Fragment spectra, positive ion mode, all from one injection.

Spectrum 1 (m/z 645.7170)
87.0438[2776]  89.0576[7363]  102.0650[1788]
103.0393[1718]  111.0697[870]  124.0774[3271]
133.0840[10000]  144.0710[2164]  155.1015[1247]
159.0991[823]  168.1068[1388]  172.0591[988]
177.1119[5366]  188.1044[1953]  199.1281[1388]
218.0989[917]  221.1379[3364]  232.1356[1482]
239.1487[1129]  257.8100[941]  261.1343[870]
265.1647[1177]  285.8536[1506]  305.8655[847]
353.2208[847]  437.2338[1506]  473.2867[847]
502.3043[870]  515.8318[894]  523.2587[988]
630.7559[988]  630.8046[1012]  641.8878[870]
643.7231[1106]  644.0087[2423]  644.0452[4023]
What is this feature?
Small ions: 103.0393 C4H7O3+, 102.0650 C3H8N3O+, 87.0438 C4H7O2+. It comes off at 4.0 min.

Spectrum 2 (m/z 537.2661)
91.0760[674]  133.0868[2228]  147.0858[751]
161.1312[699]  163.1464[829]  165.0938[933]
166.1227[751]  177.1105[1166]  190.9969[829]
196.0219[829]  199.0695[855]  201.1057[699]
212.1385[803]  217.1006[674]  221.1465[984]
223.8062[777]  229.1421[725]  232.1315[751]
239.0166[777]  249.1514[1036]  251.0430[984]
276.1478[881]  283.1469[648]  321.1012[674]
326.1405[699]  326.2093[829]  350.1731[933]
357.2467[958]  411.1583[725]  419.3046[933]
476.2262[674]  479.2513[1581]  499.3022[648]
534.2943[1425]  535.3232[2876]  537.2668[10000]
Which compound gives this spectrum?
Small ions: 166.1227 C10H16NO+, 91.0760 C4H11O2+. It comes off at 4.5 min.

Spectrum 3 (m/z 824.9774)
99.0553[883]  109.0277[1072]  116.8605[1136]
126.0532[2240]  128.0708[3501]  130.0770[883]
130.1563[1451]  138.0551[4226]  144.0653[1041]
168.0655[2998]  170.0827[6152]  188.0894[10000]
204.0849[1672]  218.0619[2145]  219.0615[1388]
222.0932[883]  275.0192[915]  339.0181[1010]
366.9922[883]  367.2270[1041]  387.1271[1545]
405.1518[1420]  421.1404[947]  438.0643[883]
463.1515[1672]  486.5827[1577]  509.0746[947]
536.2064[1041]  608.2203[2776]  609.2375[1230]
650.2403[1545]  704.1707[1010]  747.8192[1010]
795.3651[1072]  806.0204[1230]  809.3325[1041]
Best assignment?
Small ions: 168.0655 C8H10NO3+, 144.0653 C6H10NO3+, 138.0551 C7H8NO2+, 128.0708 C6H10NO2+, 99.0553 C4H7N2O+. It comes off at 2.3 min.

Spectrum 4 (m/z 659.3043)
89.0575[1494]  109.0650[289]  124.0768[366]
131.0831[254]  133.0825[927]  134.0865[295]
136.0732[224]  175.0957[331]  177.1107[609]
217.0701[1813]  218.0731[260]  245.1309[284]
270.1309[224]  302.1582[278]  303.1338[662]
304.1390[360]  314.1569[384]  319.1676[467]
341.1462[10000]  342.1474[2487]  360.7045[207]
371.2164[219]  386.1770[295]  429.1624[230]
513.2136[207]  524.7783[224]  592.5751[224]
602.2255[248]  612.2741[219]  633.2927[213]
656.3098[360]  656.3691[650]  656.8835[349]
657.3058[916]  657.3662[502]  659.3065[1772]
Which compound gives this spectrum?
Ion C34H44N4NaO8+, likely [2M+Na]+ of C17H22N2O4; structure open. Another ion of the same compound would help confirm this. Confidence 0.88. It comes off at 3.5 min.

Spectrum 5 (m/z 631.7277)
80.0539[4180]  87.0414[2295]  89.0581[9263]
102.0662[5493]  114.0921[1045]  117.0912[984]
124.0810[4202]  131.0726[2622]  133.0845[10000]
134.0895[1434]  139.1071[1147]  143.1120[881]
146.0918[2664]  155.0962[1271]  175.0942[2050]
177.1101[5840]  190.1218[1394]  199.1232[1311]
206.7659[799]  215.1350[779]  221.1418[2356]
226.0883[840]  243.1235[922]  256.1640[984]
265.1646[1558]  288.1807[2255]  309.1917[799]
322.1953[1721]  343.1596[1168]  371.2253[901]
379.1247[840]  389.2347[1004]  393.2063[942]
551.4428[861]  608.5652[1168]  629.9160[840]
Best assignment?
Small ions: 146.0918 C5H12N3O2+, 117.0912 C6H13O2+, 114.0921 C6H12NO+. It comes off at 4.6 min.

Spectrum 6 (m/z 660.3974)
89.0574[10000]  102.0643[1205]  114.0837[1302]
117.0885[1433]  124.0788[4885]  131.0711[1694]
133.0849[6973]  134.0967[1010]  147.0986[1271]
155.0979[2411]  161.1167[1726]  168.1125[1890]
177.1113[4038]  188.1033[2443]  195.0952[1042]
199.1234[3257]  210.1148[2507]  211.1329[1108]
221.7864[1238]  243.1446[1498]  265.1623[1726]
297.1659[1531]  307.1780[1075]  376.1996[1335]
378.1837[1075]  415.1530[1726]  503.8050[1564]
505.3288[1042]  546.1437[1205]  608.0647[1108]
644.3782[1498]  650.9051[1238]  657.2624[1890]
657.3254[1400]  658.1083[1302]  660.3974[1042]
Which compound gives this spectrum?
Small ions: 168.1125 C8H14N3O+, 134.0967 C9H12N+. It comes off at 4.4 min.

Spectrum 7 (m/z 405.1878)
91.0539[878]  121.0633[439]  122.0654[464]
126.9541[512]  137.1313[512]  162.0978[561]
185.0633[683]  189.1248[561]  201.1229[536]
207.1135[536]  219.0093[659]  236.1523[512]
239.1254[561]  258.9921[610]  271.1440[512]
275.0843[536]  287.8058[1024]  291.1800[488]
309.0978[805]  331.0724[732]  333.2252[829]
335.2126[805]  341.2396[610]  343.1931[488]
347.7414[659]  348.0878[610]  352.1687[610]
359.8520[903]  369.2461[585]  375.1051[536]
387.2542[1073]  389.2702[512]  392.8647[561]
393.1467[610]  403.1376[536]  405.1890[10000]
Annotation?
Best ion formula, uncertain: C20H30NaO7+. This scan alone may not settle the call. It comes off at 4.4 min.

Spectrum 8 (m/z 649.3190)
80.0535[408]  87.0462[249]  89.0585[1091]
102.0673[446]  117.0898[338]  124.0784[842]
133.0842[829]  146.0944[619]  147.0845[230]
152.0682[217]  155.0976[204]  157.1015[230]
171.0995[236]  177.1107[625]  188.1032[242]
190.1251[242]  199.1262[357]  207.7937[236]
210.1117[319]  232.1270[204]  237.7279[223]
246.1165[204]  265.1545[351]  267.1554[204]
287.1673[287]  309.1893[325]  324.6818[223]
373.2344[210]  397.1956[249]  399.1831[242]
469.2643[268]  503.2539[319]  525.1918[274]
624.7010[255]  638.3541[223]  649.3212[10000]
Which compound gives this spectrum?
Ion formula C32H50NaO12+; adduct and structure open. Another ion of the same compound would help confirm this. It comes off at 4.3 min.

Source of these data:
Sample origin: Homo sapiens
MS platform: maXis impact HD
Material: stool (fecal swab)
Method: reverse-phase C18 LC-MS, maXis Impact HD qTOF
Extract: 90% ethanol-water
Dataset: American Gut Phase 1 - Metabolomics
MassIVE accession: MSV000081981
